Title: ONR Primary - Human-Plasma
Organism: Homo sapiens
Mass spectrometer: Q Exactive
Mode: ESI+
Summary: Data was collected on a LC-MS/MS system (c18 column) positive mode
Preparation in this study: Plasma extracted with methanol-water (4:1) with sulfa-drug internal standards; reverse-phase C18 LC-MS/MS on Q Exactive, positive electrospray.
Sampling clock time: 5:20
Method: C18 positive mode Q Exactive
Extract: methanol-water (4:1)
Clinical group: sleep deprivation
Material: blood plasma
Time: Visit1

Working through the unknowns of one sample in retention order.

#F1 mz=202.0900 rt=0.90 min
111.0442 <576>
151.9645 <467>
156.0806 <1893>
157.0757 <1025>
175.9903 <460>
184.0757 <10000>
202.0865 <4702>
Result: By mass alone: 111.0442 C6H7O2+. No confident formula. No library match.

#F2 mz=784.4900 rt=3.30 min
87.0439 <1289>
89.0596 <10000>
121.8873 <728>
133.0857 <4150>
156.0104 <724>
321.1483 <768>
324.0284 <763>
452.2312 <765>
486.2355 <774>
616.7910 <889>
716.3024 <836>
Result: [M+NH4]+ of C34H70O18, probably HO-PEG17-OH, OCCOCCOCCOCCOCCOCCOCCOCCOCCOCCOCCOCCOCCOCCOCCOCCOCCO. Class: Organooxygen compounds. (p = 0.83).
Annotated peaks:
  87.0439 C4H7O2+
  89.0596 C4H9O2+ (*CCOCCO)
  133.0857 C6H13O3+ (*CCOCCOCCO)
  321.1483 C21H21O3+
Candidates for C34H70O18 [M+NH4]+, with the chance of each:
  83% HO-PEG17-OH, OCCOCCOCCOCCOCCOCCOCCOCCOCCOCCOCCOCCOCCOCCOCCOCCOCCO
  17% not listed

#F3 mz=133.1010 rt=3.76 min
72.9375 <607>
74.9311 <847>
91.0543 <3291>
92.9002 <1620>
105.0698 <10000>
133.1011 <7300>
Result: Likely formula C10H14O ([M+H-H2O]+, ion C10H13+). A better scan would help confirm this. (p = 0.74).
Annotated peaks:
  91.0543 C7H7+ loss of C3H6
  105.0698 C8H9+ loss of C2H4
  133.1011 C10H13+ (precursor)
Candidates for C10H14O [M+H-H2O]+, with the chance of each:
  7% Perillaldehyde, C=C(C)C1CC=C(C=O)CC1
  4% p-Cymen-8-ol, Cc1ccc(C(C)(C)O)cc1
  89% not listed

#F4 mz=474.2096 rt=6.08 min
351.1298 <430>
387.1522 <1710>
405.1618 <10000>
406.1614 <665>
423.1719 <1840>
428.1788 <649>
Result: Ranked ion formulas (unconfirmed): C18H37NO11P+ (score 0.10, explains 74%). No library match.
